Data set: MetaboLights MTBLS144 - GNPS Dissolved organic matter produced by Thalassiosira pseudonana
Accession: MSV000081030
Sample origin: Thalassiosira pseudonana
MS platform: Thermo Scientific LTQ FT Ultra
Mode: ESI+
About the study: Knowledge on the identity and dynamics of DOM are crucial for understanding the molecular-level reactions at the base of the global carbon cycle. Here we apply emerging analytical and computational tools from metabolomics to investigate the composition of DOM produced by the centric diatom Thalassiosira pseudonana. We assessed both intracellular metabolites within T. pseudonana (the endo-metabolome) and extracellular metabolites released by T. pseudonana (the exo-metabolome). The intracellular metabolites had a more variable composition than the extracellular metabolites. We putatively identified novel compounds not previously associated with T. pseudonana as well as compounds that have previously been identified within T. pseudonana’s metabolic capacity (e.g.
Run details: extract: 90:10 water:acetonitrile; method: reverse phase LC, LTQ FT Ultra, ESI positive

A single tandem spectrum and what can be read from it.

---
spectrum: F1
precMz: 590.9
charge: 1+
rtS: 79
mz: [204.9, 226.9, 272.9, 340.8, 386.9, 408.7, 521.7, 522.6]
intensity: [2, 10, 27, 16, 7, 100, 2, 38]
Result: Likely inorganic or metal-containing ion. Confidence 0.65.
